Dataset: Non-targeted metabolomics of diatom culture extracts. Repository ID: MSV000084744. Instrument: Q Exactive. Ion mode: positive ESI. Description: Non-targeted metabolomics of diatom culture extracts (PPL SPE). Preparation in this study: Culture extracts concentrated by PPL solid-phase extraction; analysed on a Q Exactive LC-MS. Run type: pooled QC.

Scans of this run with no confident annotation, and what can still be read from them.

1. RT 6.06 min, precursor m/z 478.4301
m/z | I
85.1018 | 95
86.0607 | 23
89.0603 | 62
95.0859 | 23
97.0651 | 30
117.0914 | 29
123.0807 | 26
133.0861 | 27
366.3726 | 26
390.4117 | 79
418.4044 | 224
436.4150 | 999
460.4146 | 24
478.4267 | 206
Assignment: Small ions: 89.0603 C4H9O2+, 85.1018 C6H13+. No formula scored well. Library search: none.

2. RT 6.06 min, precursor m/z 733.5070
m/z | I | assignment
87.0446 | 55 | C4H7O2+
131.0857 | 56 | C10H11+
133.1015 | 34 | 
159.1169 | 36 | 
163.1479 | 76 | C12H19+
173.1326 | 999 | C13H17+
184.0738 | 42 | 
185.1326 | 86 | C14H17+
191.1431 | 260 | C13H19O+
255.2108 | 142 | C19H27+
273.2213 | 164 | C19H29O+
327.2318 | 409 | C22H31O2+
345.2425 | 111 | C22H33O3+
451.3060 | 168 | C26H43O6+
Assignment: Tentative composition C46H69O7+. (p = 0.50)

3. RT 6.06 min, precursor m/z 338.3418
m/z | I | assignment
81.0705 | 66 | C6H9+
83.0861 | 103 | C6H11+
95.0860 | 72 | C7H11+
97.1016 | 117 | C7H13+
100.0761 | 35 | C5H10NO+
109.1015 | 56 | C8H13+
111.1172 | 56 | C8H15+
114.0917 | 37 | C6H12NO+
121.1014 | 47 | C9H13+
135.1169 | 61 | C10H15+
149.1326 | 41 | C11H17+
303.3044 | 70 | C22H39+ (H2O + NH3 lost)
321.3151 | 101 | C22H41O+ (NH3 lost)
338.3417 | 999 | C22H44NO+ precursor
Assignment: Likely formula C22H43NO ([M+H]+, ion C22H44NO+). Class: Fatty Acyls. (p = 0.98)

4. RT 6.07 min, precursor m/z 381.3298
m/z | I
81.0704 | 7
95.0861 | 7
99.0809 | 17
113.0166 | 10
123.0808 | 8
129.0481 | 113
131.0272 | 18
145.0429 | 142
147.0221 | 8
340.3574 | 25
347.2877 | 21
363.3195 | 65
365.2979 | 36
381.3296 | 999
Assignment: Neutral losses: H2O to 363.3195. Small ions: 123.0808 C8H11O+, 99.0809 C6H11O+. No formula scored well. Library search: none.

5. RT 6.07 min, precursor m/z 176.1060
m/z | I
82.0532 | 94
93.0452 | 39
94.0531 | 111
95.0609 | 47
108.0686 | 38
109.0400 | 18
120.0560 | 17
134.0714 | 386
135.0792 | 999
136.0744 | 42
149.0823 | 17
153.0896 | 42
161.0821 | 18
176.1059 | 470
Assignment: Tentative composition C11H14NO+. The call may need more than this one scan.

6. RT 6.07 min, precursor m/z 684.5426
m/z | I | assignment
81.0705 | 457 | C6H9+
83.0862 | 189 | C6H11+
85.1018 | 155 | C6H13+
95.0860 | 999 | C7H11+
97.1017 | 171 | C7H13+
109.1016 | 543 | C8H13+
123.1169 | 170 | C9H15+
383.2420 | 144 | C21H35O6+
411.2709 | 734 | 
425.3291 | 159 | C25H45O5+
453.3584 | 573 | C27H49O5+
467.3730 | 367 | C28H51O5+
495.4038 | 488 | C30H55O5+
509.4199 | 440 | C31H57O5+
Assignment: Tentative composition C39H74NO8+.

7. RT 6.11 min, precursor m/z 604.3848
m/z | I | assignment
87.0446 | 352 | C4H7O2+
121.0650 | 171 | C8H9O+
161.0958 | 16 | 
163.0753 | 119 | C10H11O2+
177.1273 | 999 | C12H17O+ (piece *Cc1cc(C)c(O)c(C(C)(C)C)c1)
207.1015 | 578 | C12H15O3+
219.1380 | 72 | C14H19O2+ (piece *C(=O)CCc1cc(C)c(O)c(C(C)(C)C)c1)
263.1640 | 604 | C16H23O3+ (piece *CCOC(=O)CCc1cc(C)c(O)c(C(C)(C)C)c1)
475.2322 | 30 | 
Assignment: [M+NH4]+ of C34H50O8, probably Cc1cc(CCC(=O)OCCOCCOCCOC(=O)CCc2cc(C)c(O)c(C(C)(C)C)c2)cc(C(C)(C)C)c1O. Class: Benzene and substituted derivatives. (p = 0.85).
Ranked candidates for C34H50O8 [M+NH4]+: 85% Cc1cc(CCC(=O)OCCOCCOCCOC(=O)CCc2cc(C)c(O)c(C(C)(C)C)c2)cc(C(C)(C)C)c1O; 15% other

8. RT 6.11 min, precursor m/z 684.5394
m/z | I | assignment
81.0705 | 407 | C6H9+
83.0862 | 180 | C6H11+
85.1017 | 117 | C6H13+
95.0861 | 999 | C7H11+
97.1018 | 162 | C7H13+
109.1016 | 426 | C8H13+
383.2408 | 140 | 
411.2701 | 589 | 
425.3300 | 129 | 
453.3577 | 506 | C27H49O5+
467.3710 | 179 | 
495.4039 | 352 | C30H55O5+
509.4194 | 451 | C31H57O5+
537.4822 | 99 | 
Assignment: Tentative composition C39H74NO8+.

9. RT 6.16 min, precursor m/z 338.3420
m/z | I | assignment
81.0705 | 150 | C6H9+
83.0862 | 272 | C6H11+
95.0860 | 175 | C7H11+
97.0653 | 83 | C6H9O+
97.1017 | 268 | C7H13+
109.1016 | 129 | C8H13+
111.1172 | 135 | C8H15+
121.1014 | 112 | C9H13+
135.1169 | 116 | C10H15+
149.1326 | 102 | C11H17+
299.0617 | 194 | 
303.3044 | 170 | C22H39+ (H2O + NH3 lost)
321.3157 | 219 | C22H41O+ (NH3 lost)
338.3419 | 999 | C22H44NO+ precursor
Assignment: Likely formula C22H43NO ([M+H]+, ion C22H44NO+). Class: Fatty Acyls. (p = 0.95)

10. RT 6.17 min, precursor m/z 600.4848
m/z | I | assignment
81.0705 | 248 | C6H9+
83.0861 | 130 | C6H11+
85.1018 | 117 | C6H13+
95.0860 | 396 | C7H11+
99.0809 | 231 | C6H11O+
109.1016 | 698 | C8H13+
173.1174 | 199 | C9H17O3+
327.2166 | 999 | C18H31O5+
383.2769 | 128 | 
383.3164 | 182 | C23H43O4+
411.3088 | 111 | 
411.3469 | 500 | C25H47O4+
467.3732 | 565 | C28H51O5+
495.4047 | 190 | C30H55O5+
Assignment: Tentative composition C34H66NO7+.

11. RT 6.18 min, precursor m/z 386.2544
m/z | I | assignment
87.0446 | 392 | C4H7O2+
89.0603 | 38 | 
95.0164 | 22 | 
109.1016 | 15 | 
121.0651 | 262 | C8H9O+
133.0859 | 45 | C6H13O3+ (piece *CCOCCOCCO)
136.0425 | 60 | 
163.0754 | 100 | C10H11O2+
177.1275 | 463 | C12H17O+ (piece *Cc1cc(C)c(O)c(C(C)(C)C)c1)
207.1017 | 999 | C12H15O3+
219.1384 | 23 | 
263.1642 | 198 | 
313.1644 | 197 | C16H25O6+ (piece *c1cc(CCC(=O)OCCOCCOCCO)cc(C)c1O)
368.2978 | 25 | 
Assignment: [M+NH4]+ of C20H32O6, probably Cc1cc(CCC(=O)OCCOCCOCCO)cc(C(C)(C)C)c1O. Class: Benzene and substituted derivatives. (p = 0.72).
Ranked candidates for C20H32O6 [M+NH4]+: 72% Cc1cc(CCC(=O)OCCOCCOCCO)cc(C(C)(C)C)c1O; 28% other

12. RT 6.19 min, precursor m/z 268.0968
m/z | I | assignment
83.0858 | 7 | 
87.0445 | 6 | C4H7O2+
89.0604 | 18 | 
95.0857 | 6 | 
109.1015 | 6 | 
133.0858 | 8 | 
184.1120 | 44 | C13H14N+ (C3O3 lost)
195.1225 | 18 | 
212.1071 | 122 | C14H14NO+ (C2O2 lost)
223.1174 | 10 | 
226.1089 | 5 | 
227.1043 | 15 | 
240.1013 | 7 | 
268.0968 | 999 | C16H14NO3+ precursor
Assignment: Composition C16H14NO3+; not identified further. Class: Coumarins and derivatives. (p = 0.99).
Ranked candidates for C16H15NO4 [M+H-H2O]+: 30% Coumarin 343, O=C(O)c1cc2cc3c4c(c2oc1=O)CCCN4CCC3; 70% other

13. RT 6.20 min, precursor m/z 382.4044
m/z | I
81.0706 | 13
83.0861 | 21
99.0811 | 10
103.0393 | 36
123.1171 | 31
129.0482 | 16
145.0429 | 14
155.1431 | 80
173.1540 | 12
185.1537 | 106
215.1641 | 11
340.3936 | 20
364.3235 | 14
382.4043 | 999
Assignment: Tentative composition C25H52NO+.

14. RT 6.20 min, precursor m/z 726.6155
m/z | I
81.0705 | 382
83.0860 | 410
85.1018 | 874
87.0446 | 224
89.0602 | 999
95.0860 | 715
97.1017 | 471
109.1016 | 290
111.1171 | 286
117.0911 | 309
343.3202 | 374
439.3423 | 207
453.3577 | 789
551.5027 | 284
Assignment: Small ions: 111.1171 C8H15+, 109.1016 C8H13+, 97.1017 C7H13+, 95.0860 C7H11+, 89.0602 C4H9O2+, 87.0446 C4H7O2+, 85.1018 C6H13+, 83.0860 C6H11+, 81.0705 C6H9+. No formula scored well. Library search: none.

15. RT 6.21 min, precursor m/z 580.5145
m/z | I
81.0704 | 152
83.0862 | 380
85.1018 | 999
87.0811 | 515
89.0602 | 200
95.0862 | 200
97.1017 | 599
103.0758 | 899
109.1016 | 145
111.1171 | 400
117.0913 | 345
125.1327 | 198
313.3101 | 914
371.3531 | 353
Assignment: Small ions: 125.1327 C9H17+, 117.0913 C6H13O2+, 111.1171 C8H15+, 109.1016 C8H13+, 103.0758 C5H11O2+, 97.1017 C7H13+, 95.0862 C7H11+, 89.0602 C4H9O2+, 87.0811 C5H11O+, 85.1018 C6H13+, 83.0862 C6H11+, 81.0704 C6H9+. No formula scored well. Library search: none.

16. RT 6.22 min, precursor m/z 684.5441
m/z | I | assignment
81.0705 | 617 | C6H9+
83.0861 | 224 | C6H11+
85.1018 | 193 | C6H13+
95.0861 | 809 | C7H11+
97.1015 | 206 | C7H13+
109.1016 | 999 | C8H13+
173.1174 | 190 | C9H17O3+
383.2419 | 556 | 
397.2508 | 197 | 
411.3177 | 311 | 
425.3325 | 320 | 
439.3419 | 230 | C26H47O5+
495.4029 | 582 | 
537.4401 | 195 | 
Assignment: Tentative composition C39H74NO8+.

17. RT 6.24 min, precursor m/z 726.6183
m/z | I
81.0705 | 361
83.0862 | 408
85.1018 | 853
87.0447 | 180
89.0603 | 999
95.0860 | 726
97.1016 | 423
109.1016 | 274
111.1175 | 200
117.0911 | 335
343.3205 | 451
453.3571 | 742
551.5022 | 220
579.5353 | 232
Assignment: Small ions: 111.1175 C8H15+, 109.1016 C8H13+, 97.1016 C7H13+, 95.0860 C7H11+, 89.0603 C4H9O2+, 87.0447 C4H7O2+, 85.1018 C6H13+, 83.0862 C6H11+, 81.0705 C6H9+. No formula scored well. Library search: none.

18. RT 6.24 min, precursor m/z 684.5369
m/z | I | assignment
81.0705 | 408 | C6H9+
83.0863 | 223 | C6H11+
85.1017 | 157 | C6H13+
95.0860 | 585 | C7H11+
97.1017 | 182 | C7H13+
109.1015 | 999 | C8H13+
173.1176 | 245 | C9H17O3+
383.2426 | 735 | C21H35O6+
411.2713 | 138 | 
411.3188 | 231 | 
425.3318 | 260 | 
439.3421 | 149 | C26H47O5+
495.4039 | 841 | C30H55O5+
537.4540 | 191 | C33H61O5+
Assignment: Tentative composition C39H74NO8+.

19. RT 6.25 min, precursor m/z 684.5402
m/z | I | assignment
81.0705 | 357 | C6H9+
83.0861 | 191 | C6H11+
85.1017 | 151 | C6H13+
95.0860 | 531 | C7H11+
97.1016 | 159 | C7H13+
109.1016 | 999 | C8H13+
123.1169 | 129 | C9H15+
173.1175 | 226 | C9H17O3+
383.2428 | 669 | C21H35O6+
411.3196 | 155 | 
425.3315 | 190 | 
439.3401 | 172 | 
495.4044 | 759 | C30H55O5+
537.4534 | 123 | C33H61O5+
Assignment: Tentative composition C39H74NO8+.

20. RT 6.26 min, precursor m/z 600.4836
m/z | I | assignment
81.0705 | 291 | C6H9+
85.1017 | 158 | C6H13+
95.0860 | 388 | C7H11+
99.0809 | 244 | C6H11O+
109.1016 | 910 | C8H13+
173.1173 | 275 | C9H17O3+
327.2165 | 999 | C18H31O5+
355.2480 | 265 | C20H35O5+
383.2788 | 147 | C22H39O5+
383.3179 | 232 | C23H43O4+
411.3504 | 898 | 
439.3415 | 374 | C26H47O5+
467.3732 | 615 | C28H51O5+
495.4047 | 227 | C30H55O5+
Assignment: Tentative composition C34H66NO7+.

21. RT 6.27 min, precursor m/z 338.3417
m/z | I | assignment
81.0705 | 199 | C6H9+
83.0862 | 342 | C6H11+
95.0861 | 243 | C7H11+
97.1017 | 341 | C7H13+
109.1016 | 160 | C8H13+
111.0809 | 109 | C7H11O+
111.1172 | 208 | C8H15+
114.0917 | 114 | C6H12NO+
121.1013 | 158 | C9H13+
135.1169 | 205 | C10H15+
149.1325 | 135 | C11H17+
303.3045 | 226 | C22H39+ (H2O + NH3 lost)
321.3152 | 288 | C22H41O+ (NH3 lost)
338.3419 | 999 | C22H44NO+ precursor
Assignment: Likely formula C22H43NO ([M+H]+, ion C22H44NO+). (p = 0.98)

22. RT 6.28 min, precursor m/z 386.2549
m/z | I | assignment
87.0446 | 371 | C4H7O2+
89.0603 | 38 | 
109.1014 | 11 | 
121.0651 | 270 | C8H9O+
123.0806 | 10 | 
133.0861 | 47 | C6H13O3+ (piece *CCOCCOCCO)
136.0425 | 27 | 
151.0967 | 11 | 
163.0755 | 91 | C10H11O2+
177.1275 | 460 | C12H17O+ (piece *Cc1cc(C)c(O)c(C(C)(C)C)c1)
207.1017 | 999 | C12H15O3+
219.1385 | 25 | 
263.1643 | 205 | 
313.1646 | 196 | C16H25O6+ (piece *c1cc(CCC(=O)OCCOCCOCCO)cc(C)c1O)
Assignment: [M+NH4]+ of C20H32O6, probably Cc1cc(CCC(=O)OCCOCCOCCO)cc(C(C)(C)C)c1O. (p = 0.72).
Ranked candidates for C20H32O6 [M+NH4]+: 72% Cc1cc(CCC(=O)OCCOCCOCCO)cc(C(C)(C)C)c1O; 28% other

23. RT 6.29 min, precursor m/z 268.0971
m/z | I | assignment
81.0704 | 6 | C6H9+
89.0603 | 16 | 
97.0652 | 6 | C6H9O+
98.9847 | 7 | 
133.0861 | 13 | 
159.0667 | 6 | 
184.1123 | 37 | C13H14N+ (C3O3 lost)
186.0772 | 8 | 
195.1232 | 23 | 
212.1072 | 117 | C14H14NO+ (C2O2 lost)
223.1182 | 8 | 
227.1040 | 22 | 
240.1016 | 12 | C15H14NO2+ (CO lost)
268.0970 | 999 | C16H14NO3+ precursor
Assignment: Composition C16H14NO3+; not identified further. Class: Coumarins and derivatives. (p = 0.99).
Ranked candidates for C16H15NO4 [M+H-H2O]+: 30% Coumarin 343, O=C(O)c1cc2cc3c4c(c2oc1=O)CCCN4CCC3; 70% other

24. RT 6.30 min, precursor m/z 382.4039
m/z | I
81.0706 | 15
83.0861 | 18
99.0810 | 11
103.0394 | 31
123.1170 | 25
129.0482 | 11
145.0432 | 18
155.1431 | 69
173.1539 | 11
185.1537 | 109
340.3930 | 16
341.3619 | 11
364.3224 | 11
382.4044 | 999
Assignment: Tentative composition C25H52NO+.

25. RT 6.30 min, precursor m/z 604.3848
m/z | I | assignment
87.0446 | 352 | C4H7O2+
121.0650 | 162 | C8H9O+
161.0959 | 14 | 
163.0753 | 112 | C10H11O2+
177.1274 | 999 | C12H17O+ (piece *Cc1cc(C)c(O)c(C(C)(C)C)c1)
207.1015 | 593 | C12H15O3+
219.1380 | 69 | C14H19O2+ (piece *C(=O)CCc1cc(C)c(O)c(C(C)(C)C)c1)
263.1640 | 632 | C16H23O3+ (piece *CCOC(=O)CCc1cc(C)c(O)c(C(C)(C)C)c1)
285.2212 | 10 | 
475.2324 | 29 | 
Assignment: [M+NH4]+ of C34H50O8, probably Cc1cc(CCC(=O)OCCOCCOCCOC(=O)CCc2cc(C)c(O)c(C(C)(C)C)c2)cc(C(C)(C)C)c1O. Class: Benzene and substituted derivatives. (p = 0.85).
Ranked candidates for C34H50O8 [M+NH4]+: 85% Cc1cc(CCC(=O)OCCOCCOCCOC(=O)CCc2cc(C)c(O)c(C(C)(C)C)c2)cc(C(C)(C)C)c1O; 15% other

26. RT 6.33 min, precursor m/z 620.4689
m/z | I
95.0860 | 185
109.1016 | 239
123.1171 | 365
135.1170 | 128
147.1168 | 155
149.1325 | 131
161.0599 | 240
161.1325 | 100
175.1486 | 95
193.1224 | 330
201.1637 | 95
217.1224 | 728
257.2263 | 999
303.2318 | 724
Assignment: Small ions: 161.1325 C12H17+, 149.1325 C11H17+, 147.1168 C11H15+, 135.1170 C10H15+, 123.1171 C9H15+, 109.1016 C8H13+, 95.0860 C7H11+. Tentative formulas, best first: C40H62NO4+ 0.31. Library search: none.

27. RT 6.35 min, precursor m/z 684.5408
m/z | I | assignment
81.0705 | 123 | C6H9+
83.0861 | 77 | C6H11+
85.1017 | 64 | C6H13+
91.0546 | 40 | 
95.0860 | 172 | C7H11+
97.1016 | 53 | C7H13+
109.1015 | 999 | C8H13+
111.0807 | 39 | 
119.0857 | 87 | C9H11+
137.0961 | 64 | C9H13O+
155.1066 | 136 | C9H15O2+
173.1172 | 329 | C9H17O3+
383.2427 | 935 | C21H35O6+
495.4044 | 965 | C30H55O5+
Assignment: Tentative composition C39H74NO8+.

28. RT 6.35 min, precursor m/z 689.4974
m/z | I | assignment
81.0705 | 16 | C6H9+
85.0766 | 13 | 
87.0924 | 12 | 
95.0859 | 33 | C7H11+
103.0871 | 15 | 
109.1015 | 102 | C8H13+
173.1177 | 20 | C9H17O3+
173.1330 | 20 | C13H17+
195.0991 | 56 | C9H16NaO3+
383.2442 | 13 | C21H35O6+
405.2248 | 120 | C21H34NaO6+
495.4048 | 26 | 
517.3865 | 175 | C30H54NaO5+
689.4962 | 999 | C39H70NaO8+ precursor
Assignment: Tentative composition C39H70NaO8+.

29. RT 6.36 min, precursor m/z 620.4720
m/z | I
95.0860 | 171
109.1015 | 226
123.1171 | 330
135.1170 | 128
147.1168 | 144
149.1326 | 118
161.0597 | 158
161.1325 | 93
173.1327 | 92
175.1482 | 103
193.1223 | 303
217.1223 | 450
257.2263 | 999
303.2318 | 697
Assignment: Tentative formulas, best first: C33H66NO9+ 0.62. The first would be C33H62O9 as [M+NH4]+. If C33H66NO9+: fragments: 303.2318 C20H31O2+, 257.2263 C19H29+, 217.1223 C14H17O2+, 193.1223 C12H17O2+, 175.1482 C13H19+, 173.1327 C13H17+, 161.1325 C12H17+, 161.0597 C10H9O2+, 149.1326 C11H17+, 147.1168 C11H15+, 135.1170 C10H15+, 123.1171 C9H15+, 109.1015 C8H13+, 95.0860 C7H11+. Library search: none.
